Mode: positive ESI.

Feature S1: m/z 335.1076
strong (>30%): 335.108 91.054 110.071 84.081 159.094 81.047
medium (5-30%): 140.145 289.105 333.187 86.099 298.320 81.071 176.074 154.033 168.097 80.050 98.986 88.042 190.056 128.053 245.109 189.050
Best ion formula, uncertain: C16H19N2O4S+. This scan alone may not settle the call. Elutes at 139 s.

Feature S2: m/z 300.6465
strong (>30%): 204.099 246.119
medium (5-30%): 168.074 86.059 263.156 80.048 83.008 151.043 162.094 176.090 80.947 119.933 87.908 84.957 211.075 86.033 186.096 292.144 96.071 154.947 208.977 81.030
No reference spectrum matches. No formula scored well. Low-mass fragments fit 86.059 C4H8NO+. Elutes at 43 s.

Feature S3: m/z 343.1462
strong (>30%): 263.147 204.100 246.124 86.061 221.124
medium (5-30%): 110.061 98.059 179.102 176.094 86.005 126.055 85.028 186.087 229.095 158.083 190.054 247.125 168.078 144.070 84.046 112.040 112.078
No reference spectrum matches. No formula scored well. Low-mass fragments fit 112.078 C6H10NO+, 112.040 C5H6NO2+, 86.061 C4H8NO+, 84.046 C4H6NO+. Elutes at 126 s.

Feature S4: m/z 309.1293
strong (>30%): 91.055 [C7H7+ benzyl/tropylium] 128.053 [C6H10NS+] 174.060 [C7H12NO2S+] 100.039 [C4H6NO2+]
medium (5-30%): 113.030 309.130 [C15H21N2O3S+ precursor] 87.028 [C4H7S+] 102.037 [C4H8NS+] 92.057 147.025 [C9H7S+] 136.077 [C8H10NO+] 95.075 112.021 [C5H6NS+] 110.071 105.073 [C5H13S+] 137.049 123.079 [C8H11O+] 176.099 120.080 [C8H10N+] 129.056 86.007 [C3H4NS+] 94.064 [C6H8N+]
Likely benzylpenilloic acid, CC1(C)SC(CNC(=O)Cc2ccccc2)NC1C(=O)O (C15H20N2O3S, [M+H]+). Confidence 0.73. Elutes at 141 s.
Possible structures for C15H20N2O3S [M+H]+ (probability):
- 0.73 benzylpenilloic acid, CC1(C)SC(CNC(=O)Cc2ccccc2)NC1C(=O)O
- 0.27 other

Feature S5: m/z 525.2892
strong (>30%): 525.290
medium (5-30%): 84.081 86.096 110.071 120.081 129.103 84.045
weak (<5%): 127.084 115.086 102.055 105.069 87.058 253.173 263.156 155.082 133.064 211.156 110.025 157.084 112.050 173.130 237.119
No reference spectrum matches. No formula scored well. Low-mass fragments fit 115.086 C5H11N2O+, 102.055 C4H8NO2+, 86.096 C5H12N+, 84.081 C5H10N+, 84.045 C4H6NO+. Often a marker: 86.096 (leucine or isoleucine immonium), 84.081 (lysine or pipecolate immonium), 84.045 (glutamate or glutamine fragment); isomers are possible. Elutes at 139 s.

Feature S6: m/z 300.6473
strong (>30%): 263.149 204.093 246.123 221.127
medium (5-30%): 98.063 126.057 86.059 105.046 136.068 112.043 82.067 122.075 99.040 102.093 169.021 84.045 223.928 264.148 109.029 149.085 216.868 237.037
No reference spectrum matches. No formula scored well. Low-mass fragments fit 86.059 C4H8NO+, 84.045 C4H6NO+, 82.067 C5H8N+. Elutes at 74 s.

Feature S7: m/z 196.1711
strong (>30%): 196.170 [C12H22NO+ precursor] 84.081 [C5H10N+] 81.070 [C6H9+] 95.084 [C7H11+] 107.084 121.101 [C9H13+] 97.066 [C6H9O+] 123.117 [C9H15+]
medium (5-30%): 120.077 138.126 [C9H16N+] 83.086 [C6H11+] 91.056 [C7H7+] 126.003 107.048 [C7H7O+] 154.945 127.134 98.097 [C6H12N+] 179.148 116.011 83.049 [C5H7O+] 176.108 100.114
Best ion formula, uncertain: C12H22NO+. Confidence 0.77. Elutes at 134 s.
Possible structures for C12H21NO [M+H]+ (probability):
- 0.06 1,3-dimethyl-2-oxatricyclo[5.3.1.03,8]undecan-9-amine, CC12CC(N)C3C(CCCC3(C)O1)C2
- 0.05 5-ethyl-9-methyl-2,3,4,5,8,9-hexahydro-1H-azecin-10-one, CCC1C=CCC(C)C(=O)NCCC1
- 0.05 Cornifronin A, CCCCC(C)C=C(C)C=CC(N)=O
- 0.84 other

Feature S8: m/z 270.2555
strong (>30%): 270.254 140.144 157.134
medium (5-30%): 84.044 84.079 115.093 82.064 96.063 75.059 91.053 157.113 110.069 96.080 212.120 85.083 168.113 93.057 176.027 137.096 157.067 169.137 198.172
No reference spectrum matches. Ranked ion formulas (unconfirmed): C15H32N3O+ 0.08. Low-mass fragments fit 140.144 C9H18N+, 84.079 C5H10N+. Often a marker: 84.079 (lysine or pipecolate immonium); isomers are possible. Elutes at 131 s.

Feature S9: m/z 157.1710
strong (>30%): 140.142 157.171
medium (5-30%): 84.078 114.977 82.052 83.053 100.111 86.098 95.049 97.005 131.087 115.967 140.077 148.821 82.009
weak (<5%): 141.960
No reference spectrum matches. Ranked ion formulas (unconfirmed): C9H21N2+ 0.62. If right, neutral C9H20N2, [M+H]+. If C9H21N2+: fragment formulas: 140.142 C9H18N+, 100.111 C6H14N+, 86.098 C5H12N+. Elutes at 133 s.

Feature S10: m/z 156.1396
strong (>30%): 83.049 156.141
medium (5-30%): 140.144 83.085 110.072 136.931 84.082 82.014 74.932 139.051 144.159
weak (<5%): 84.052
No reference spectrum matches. Ranked ion formulas (unconfirmed): C9H18NO+ 0.31. Low-mass fragments fit 140.144 C9H18N+, 84.082 C5H10N+, 83.085 C6H11+. Elutes at 26 s.

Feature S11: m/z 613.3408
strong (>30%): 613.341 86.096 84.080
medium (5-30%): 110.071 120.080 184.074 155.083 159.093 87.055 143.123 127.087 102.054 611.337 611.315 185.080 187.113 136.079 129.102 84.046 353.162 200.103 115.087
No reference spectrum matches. No formula scored well. Low-mass fragments fit 115.087 C5H11N2O+, 102.054 C4H8NO2+, 87.055 C3H7N2O+, 86.096 C5H12N+, 84.080 C5H10N+, 84.046 C4H6NO+. Often a marker: 84.080 (lysine or pipecolate immonium), 84.046 (glutamate or glutamine fragment); isomers are possible. Elutes at 141 s.

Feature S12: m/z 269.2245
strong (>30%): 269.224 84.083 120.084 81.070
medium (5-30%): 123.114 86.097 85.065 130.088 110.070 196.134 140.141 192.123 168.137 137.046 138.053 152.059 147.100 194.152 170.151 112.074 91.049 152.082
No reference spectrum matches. No formula scored well. Low-mass fragments fit 86.097 C5H12N+, 84.083 C5H10N+. Often a marker: 86.097 (leucine or isoleucine immonium), 84.083 (lysine or pipecolate immonium); isomers are possible. Elutes at 135 s.

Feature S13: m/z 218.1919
strong (>30%): 218.192 [C15H24N+ precursor] 188.144 [C13H18N+]
medium (5-30%): 160.116 159.117 [C12H15+] 145.100 [C11H13+] 189.150 119.086 [C9H11+] 203.166 117.070 [C9H9+] 186.129 92.058 121.068 184.969 146.095 [C10H12N+] 172.114 86.100 163.034 209.976 95.089
weak (<5%): 105.045 105.036 148.116
Best ion formula, uncertain: C15H24N+. Confidence 0.57. Elutes at 144 s.

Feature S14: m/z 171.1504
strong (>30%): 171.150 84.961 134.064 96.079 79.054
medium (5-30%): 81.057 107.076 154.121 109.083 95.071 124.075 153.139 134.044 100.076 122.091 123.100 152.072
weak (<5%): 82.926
Best ion formula, uncertain: C9H19N2O+. This ion alone may not settle the call. Elutes at 21 s.

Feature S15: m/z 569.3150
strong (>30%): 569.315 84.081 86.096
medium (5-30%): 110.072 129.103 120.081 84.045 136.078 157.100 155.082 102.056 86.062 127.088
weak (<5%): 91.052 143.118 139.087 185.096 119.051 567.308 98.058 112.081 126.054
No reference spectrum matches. No formula scored well. Low-mass fragments fit 102.056 C4H8NO2+, 86.096 C5H12N+, 86.062 C4H8NO+, 84.081 C5H10N+. Often a marker: 84.081 (lysine or pipecolate immonium); isomers are possible. Elutes at 139 s.

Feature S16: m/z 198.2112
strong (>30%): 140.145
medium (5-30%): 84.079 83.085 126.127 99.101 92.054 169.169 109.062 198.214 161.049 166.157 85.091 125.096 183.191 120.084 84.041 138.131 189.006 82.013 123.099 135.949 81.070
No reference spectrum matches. No formula scored well. Low-mass fragments fit 140.145 C9H18N+. Elutes at 133 s.

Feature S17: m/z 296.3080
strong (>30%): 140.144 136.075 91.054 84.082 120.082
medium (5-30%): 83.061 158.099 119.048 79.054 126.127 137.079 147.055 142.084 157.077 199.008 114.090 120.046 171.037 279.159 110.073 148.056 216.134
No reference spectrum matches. No formula scored well. Low-mass fragments fit 140.144 C9H18N+, 126.127 C8H16N+, 84.082 C5H10N+, 83.061 C4H7N2+. Often a marker: 84.082 (lysine or pipecolate immonium); isomers are possible. Elutes at 137 s.

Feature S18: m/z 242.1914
strong (>30%): 242.191 [C17H24N+ precursor]
medium (5-30%): 199.137 200.144 [C14H18N+] 226.163 184.117 81.069 [C6H9+] 169.107 91.055 [C7H7+] 198.133 210.142
weak (<5%): 183.119 [C14H15+] 170.104 172.090 227.163 186.123 142.078 172.113 [C12H14N+] 147.084 92.057 135.124 198.066 182.112
Best ion formula, uncertain: C17H24N+. Confidence 0.54. Elutes at 146 s.

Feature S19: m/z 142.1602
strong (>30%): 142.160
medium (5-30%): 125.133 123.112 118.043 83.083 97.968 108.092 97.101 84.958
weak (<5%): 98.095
Best ion formula, uncertain: C9H20N+. Elutes at 136 s.

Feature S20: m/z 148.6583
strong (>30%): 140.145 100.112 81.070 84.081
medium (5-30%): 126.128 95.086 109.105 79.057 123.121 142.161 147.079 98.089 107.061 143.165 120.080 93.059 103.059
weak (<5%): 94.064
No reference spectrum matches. No formula scored well. Elutes at 133 s.

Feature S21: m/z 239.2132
strong (>30%): 239.214 [C14H27N2O+ precursor] 166.124 [C10H16NO+] 81.070 [C6H9+]
medium (5-30%): 123.118 [C9H15+] 84.081 [C5H10N+] 120.080 [C8H10N+] 204.097 82.063 [C5H8N+] 160.115 110.069 109.077 [C6H9N2+] 91.054 [C7H7+] 100.077 [C5H10NO+] 167.125 230.088 126.130 79.058 114.040 138.133 143.085
weak (<5%): 85.037 87.028
Best ion formula, uncertain: C14H27N2O+. Confidence 0.57. Elutes at 135 s.

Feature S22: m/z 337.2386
strong (>30%): 91.054 [C7H7+] 79.054 [C6H7+] 131.087 [C10H11+] 129.070 [C10H9+] 117.070 [C9H9+] 105.070 [C8H9+] 145.101 [C11H13+] 119.086 [C9H11+] 81.070 [C6H9+] 93.070 [C7H9+] 301.218 [C20H29O2+] 171.117 [C13H15+]
medium (5-30%): 155.086 [C12H11+] 143.087 [C11H11+] 157.102 [C12H13+] 95.085 [C7H11+] 133.103 169.102 [C13H13+] 115.055 [C9H7+] 128.062 87.045 [C4H7O2+] 156.093
[M+H-H2O]+ of C20H34O5; best candidate, uncertain: dinoprost, CCCCCC(O)C=CC1C(O)CC(O)C1CC=CCCCC(=O)O. Confidence 0.53. Elutes at 150 s.
Possible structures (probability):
- 0.53 dinoprost, CCCCCC(O)C=CC1C(O)CC(O)C1CC=CCCCC(=O)O as [M+H-H2O]+
- 0.11 PGB1, CCCCCC(O)C=CC1=C(CCCCCCC(=O)O)C(=O)CC1 as [M+H]+
- 0.05 5-F2c-IsoP, CCCCCC=CCC1C(O)CC(O)C1C=CC(O)CCCC(=O)O as [M+H-H2O]+
- 0.31 other

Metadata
Species: Mus musculus
Mass spectrometer: maXis
Project: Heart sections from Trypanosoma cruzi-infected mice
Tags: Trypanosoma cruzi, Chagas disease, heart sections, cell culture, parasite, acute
